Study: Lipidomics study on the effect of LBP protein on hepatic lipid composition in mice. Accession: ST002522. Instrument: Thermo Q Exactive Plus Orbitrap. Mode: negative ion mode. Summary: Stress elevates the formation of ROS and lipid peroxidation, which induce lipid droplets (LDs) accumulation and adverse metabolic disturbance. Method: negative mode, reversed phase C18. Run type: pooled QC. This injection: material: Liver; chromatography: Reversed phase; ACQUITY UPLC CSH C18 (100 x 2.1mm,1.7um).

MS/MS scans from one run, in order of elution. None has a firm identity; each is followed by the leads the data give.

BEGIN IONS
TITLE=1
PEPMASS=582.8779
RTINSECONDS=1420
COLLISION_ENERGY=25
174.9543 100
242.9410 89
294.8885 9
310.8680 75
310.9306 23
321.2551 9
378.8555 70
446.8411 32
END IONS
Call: Reads as inorganic or metal-containing ion.

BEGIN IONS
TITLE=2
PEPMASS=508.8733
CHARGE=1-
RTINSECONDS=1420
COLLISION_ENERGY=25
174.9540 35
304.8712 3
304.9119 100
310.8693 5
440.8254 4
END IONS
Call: Reads as inorganic or metal-containing ion.

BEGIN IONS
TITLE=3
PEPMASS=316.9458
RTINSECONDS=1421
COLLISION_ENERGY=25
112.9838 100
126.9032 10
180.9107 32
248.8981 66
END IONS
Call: Reads as inorganic or metal-containing ion. The spectrum may be mixed.

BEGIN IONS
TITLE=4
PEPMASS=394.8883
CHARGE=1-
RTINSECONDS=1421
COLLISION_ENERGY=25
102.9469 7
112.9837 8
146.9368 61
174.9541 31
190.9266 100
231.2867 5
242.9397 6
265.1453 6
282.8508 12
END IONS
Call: Reads as inorganic or metal-containing ion.

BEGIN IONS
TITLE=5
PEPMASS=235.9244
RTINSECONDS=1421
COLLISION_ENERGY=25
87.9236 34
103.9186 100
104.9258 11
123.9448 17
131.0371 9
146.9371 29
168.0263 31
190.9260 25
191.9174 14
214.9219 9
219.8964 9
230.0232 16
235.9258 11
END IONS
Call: Reads as inorganic or metal-containing ion.

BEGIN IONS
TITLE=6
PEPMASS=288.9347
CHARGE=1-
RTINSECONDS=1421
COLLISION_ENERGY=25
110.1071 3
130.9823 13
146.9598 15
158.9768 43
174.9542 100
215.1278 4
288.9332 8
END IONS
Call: Reads as inorganic or metal-containing ion.

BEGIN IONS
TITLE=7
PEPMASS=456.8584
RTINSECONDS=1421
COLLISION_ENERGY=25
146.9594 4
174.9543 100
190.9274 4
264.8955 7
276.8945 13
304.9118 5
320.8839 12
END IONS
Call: Reads as inorganic or metal-containing ion.

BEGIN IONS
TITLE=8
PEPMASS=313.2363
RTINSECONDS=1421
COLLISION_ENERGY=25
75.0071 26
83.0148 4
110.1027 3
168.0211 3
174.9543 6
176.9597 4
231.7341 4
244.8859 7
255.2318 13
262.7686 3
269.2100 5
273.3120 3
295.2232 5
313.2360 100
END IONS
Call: Best ion formula, uncertain: C18H33O4-.

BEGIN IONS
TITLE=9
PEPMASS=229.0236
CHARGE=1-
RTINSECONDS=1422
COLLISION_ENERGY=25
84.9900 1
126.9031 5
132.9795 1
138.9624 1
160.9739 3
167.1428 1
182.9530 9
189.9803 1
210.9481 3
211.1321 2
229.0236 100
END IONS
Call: Reads as inorganic or metal-containing ion.

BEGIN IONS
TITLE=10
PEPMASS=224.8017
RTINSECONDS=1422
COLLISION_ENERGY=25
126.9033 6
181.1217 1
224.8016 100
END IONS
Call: Reads as inorganic or metal-containing ion. A better scan would help confirm this.

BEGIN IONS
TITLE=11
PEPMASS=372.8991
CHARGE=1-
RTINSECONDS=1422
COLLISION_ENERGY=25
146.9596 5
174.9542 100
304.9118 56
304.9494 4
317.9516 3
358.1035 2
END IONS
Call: Reads as inorganic or metal-containing ion.

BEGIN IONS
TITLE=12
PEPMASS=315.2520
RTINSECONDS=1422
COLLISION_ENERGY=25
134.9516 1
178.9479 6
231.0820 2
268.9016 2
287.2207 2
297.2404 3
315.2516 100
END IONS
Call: Best ion formula, uncertain: C18H35O4-. A better scan would help confirm this.

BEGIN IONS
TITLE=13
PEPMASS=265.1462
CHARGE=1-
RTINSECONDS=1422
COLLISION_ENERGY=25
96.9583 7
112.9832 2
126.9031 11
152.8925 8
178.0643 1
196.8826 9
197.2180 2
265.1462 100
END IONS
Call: Reads as inorganic or metal-containing ion.

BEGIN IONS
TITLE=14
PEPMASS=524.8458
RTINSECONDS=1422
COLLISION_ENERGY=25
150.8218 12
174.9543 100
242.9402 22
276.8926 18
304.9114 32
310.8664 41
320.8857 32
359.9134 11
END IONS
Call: Reads as inorganic or metal-containing ion.

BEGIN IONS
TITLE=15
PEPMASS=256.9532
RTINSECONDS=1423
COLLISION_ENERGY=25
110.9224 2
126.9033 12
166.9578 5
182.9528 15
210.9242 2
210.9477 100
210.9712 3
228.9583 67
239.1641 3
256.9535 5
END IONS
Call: Reads as inorganic or metal-containing ion.
